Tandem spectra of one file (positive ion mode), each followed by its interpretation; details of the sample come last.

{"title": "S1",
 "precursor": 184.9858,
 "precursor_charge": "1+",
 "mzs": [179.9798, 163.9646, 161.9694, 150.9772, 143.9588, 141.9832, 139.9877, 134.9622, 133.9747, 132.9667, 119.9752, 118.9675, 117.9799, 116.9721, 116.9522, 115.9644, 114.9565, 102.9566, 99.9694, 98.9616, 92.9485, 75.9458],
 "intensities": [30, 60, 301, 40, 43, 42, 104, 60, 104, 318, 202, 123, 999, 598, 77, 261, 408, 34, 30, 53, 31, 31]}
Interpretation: Reads as inorganic or metal-containing ion. Retention 468 s.

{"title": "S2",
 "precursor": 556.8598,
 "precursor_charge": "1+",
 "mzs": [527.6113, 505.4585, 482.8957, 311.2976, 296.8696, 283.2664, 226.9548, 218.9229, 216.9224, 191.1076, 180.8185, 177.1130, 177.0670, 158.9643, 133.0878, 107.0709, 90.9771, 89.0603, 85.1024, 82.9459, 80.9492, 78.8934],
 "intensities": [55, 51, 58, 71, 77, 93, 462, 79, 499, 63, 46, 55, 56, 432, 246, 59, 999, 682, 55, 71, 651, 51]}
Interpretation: Reads as inorganic or metal-containing ion. Retention 468 s.

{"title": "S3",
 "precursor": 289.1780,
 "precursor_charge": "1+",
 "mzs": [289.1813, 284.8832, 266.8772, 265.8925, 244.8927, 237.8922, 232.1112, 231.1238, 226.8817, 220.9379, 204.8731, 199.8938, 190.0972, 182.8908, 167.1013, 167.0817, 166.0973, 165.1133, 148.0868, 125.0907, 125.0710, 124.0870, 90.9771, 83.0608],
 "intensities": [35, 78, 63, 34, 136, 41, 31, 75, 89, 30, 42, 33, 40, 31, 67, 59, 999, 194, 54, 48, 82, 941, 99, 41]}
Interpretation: Small ions: 166.0973 C8H12N3O+, 148.0868 C8H10N3+, 125.0710 C6H9N2O+, 124.0870 C6H10N3+. No confident formula. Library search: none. Retention 468 s.

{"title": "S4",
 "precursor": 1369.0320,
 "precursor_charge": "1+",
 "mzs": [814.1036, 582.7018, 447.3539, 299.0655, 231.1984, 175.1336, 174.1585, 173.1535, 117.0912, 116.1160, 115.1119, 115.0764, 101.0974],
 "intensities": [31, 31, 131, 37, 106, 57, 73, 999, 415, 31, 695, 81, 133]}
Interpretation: Small ions: 117.0912 C6H13O2+, 115.1119 C7H15O+. No confident formula. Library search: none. Retention 431 s.

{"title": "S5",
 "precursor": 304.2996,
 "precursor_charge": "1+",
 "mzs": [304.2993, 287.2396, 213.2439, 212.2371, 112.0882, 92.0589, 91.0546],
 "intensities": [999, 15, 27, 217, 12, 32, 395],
 "label": ["C21H38N+ (precursor)", "", "", "C14H30N+ (C7H8 lost)", "", "", "C7H7+"]}
Interpretation: Ion C21H38N+, likely [M]+ of C21H38N; structure open. This scan alone may not settle the call. Retention 442 s.
Structure candidates for C21H38N [M]+, most likely first: Benzododecinium, CCCCCCCCCCCC[N+](C)(C)Cc1ccccc1 (0.30); benzyl-dodecan-2-yl-dimethylazanium, CCCCCCCCCCC(C)[N+](C)(C)Cc1ccccc1 (0.05); something else (0.65)

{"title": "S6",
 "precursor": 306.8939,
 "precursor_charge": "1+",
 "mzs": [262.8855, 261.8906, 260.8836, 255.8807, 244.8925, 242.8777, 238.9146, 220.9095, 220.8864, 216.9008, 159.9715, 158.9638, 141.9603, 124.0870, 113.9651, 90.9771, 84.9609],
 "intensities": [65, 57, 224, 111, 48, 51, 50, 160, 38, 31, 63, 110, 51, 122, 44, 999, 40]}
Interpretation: Reads as inorganic or metal-containing ion. Retention 469 s.

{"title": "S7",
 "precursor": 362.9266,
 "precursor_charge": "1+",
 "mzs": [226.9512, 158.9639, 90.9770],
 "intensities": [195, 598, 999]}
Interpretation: Likely salt cluster ion: C5H5O10Na6+. Retention 466 s.

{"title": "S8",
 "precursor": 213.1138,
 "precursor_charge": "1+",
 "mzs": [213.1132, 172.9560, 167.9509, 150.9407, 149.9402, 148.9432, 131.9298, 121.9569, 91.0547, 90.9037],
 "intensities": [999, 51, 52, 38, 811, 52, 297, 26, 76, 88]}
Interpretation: Reads as inorganic or metal-containing ion. Retention 468 s.

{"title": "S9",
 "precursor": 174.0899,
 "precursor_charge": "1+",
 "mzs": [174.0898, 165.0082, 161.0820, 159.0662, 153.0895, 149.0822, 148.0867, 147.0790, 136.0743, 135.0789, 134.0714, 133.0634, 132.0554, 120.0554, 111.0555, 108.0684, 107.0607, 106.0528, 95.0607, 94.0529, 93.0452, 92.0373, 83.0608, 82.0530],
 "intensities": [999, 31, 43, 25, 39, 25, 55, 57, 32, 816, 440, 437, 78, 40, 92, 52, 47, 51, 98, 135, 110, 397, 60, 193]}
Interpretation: Small ions: 134.0714 C7H8N3+, 132.0554 C7H6N3+, 107.0607 C6H7N2+, 95.0607 C5H7N2+. No confident formula. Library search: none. Retention 438 s.

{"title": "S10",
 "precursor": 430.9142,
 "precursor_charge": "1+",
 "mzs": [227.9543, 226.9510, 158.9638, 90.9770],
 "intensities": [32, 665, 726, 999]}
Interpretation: Likely salt cluster ion: C6H6O12Na7+. Retention 465 s.

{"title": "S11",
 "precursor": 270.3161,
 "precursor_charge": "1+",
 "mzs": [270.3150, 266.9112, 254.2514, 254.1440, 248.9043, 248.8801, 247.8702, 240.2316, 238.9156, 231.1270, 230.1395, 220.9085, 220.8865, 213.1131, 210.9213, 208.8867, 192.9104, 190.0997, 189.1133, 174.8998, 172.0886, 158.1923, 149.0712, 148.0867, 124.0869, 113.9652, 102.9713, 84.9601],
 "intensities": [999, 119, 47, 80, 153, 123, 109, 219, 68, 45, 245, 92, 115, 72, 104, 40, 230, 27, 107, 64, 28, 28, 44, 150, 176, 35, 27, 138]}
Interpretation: Best ion formula, uncertain: C18H40N+. This scan alone may not settle the call. Some main peaks are unassigned, so the spectrum may be mixed. Retention 469 s.

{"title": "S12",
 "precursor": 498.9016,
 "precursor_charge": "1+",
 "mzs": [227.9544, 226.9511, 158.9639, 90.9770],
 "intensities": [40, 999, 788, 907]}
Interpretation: Likely salt cluster ion: C7H3O10F6Na6+. Retention 465 s.

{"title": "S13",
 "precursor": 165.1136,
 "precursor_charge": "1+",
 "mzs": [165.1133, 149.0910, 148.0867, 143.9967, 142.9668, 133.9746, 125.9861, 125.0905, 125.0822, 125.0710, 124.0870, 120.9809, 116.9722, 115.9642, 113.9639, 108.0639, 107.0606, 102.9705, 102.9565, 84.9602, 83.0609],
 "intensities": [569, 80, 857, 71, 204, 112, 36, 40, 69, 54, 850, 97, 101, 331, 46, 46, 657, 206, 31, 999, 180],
 "label": ["C8H13N4+ (precursor)", "", "C8H10N3+ (NH3 lost)", "", "", "", "", "", "C5H9N4+ (C3H4 lost)", "", "C6H10N3+ (C2H3N lost)", "", "", "", "", "", "C6H7N2+ (C2H6N2 lost)", "", "", "", "C4H7N2+ (C4H6N2 lost)"]}
Interpretation: Best ion formula, uncertain: C8H13N4+. Retention 468 s.

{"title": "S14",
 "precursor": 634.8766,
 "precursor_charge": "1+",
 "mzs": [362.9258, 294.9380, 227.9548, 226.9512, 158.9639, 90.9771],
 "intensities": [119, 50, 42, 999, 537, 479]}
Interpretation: Reads as inorganic or metal-containing ion. Retention 466 s.

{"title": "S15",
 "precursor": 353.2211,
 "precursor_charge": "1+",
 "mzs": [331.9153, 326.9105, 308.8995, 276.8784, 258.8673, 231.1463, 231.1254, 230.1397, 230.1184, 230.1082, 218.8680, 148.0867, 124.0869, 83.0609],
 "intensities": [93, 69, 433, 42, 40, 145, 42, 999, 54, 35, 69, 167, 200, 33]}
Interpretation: Likely magnesium adduct ion: MgC13H35N3O4S+. Retention 469 s.

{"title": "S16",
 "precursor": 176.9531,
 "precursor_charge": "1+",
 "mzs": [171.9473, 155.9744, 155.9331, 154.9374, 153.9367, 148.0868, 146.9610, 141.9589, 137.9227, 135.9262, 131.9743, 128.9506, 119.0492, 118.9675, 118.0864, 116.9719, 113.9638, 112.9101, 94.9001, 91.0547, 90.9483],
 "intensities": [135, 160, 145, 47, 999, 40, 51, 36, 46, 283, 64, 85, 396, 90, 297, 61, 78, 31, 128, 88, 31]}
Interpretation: Reads as inorganic or metal-containing ion. Retention 469 s.

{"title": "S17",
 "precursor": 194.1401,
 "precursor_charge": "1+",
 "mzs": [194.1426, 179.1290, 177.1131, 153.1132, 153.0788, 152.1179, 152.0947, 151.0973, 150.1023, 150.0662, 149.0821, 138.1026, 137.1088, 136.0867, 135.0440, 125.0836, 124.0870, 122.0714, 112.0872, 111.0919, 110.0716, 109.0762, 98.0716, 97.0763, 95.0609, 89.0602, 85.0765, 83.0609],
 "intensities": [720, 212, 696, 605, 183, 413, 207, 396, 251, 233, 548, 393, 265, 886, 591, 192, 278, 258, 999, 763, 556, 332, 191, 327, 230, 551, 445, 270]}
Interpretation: Mass differences fit NH3 to 177.1131, C2H7N to 149.0821. Small ions: 153.1132 C7H13N4+, 152.1179 C8H14N3+, 150.1023 C8H12N3+, 149.0821 C7H9N4+, 138.1026 C7H12N3+, 136.0867 C7H10N3+, 124.0870 C6H10N3+, 122.0714 C6H8N3+, 112.0872 C5H10N3+, 111.0919 C6H11N2+, 110.0716 C5H8N3+, 109.0762 C6H9N2+, 98.0716 C4H8N3+, 97.0763 C5H9N2+, 95.0609 C5H7N2+, 89.0602 C4H9O2+, 85.0765 C4H9N2+, 83.0609 C4H7N2+. Possible markers: 110.0716 (histidine immonium), 89.0602 (polyethylene glycol unit). No confident formula. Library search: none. Retention 435 s.

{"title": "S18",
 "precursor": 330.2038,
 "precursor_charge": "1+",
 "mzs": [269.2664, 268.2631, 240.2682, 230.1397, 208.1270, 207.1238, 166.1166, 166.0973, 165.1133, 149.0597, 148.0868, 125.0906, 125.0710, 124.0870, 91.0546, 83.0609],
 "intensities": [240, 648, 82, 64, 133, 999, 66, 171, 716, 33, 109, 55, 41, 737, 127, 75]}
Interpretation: Small ions: 166.0973 C8H12N3O+, 124.0870 C6H10N3+, 91.0546 C7H7+, 83.0609 C4H7N2+. No confident formula. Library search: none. Retention 466 s.

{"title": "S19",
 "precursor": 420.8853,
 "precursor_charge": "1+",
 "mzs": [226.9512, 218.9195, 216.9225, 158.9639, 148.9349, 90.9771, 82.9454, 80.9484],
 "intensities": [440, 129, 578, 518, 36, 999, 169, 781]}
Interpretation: Reads as inorganic or metal-containing ion. Retention 466 s.

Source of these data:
Listed for the study as a whole: Homo sapiens, environmental samples
Acquired on: Orbitrap (Q-Exactive)
Study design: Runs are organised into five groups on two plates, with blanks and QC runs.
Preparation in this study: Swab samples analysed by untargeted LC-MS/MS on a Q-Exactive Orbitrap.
Material: swab
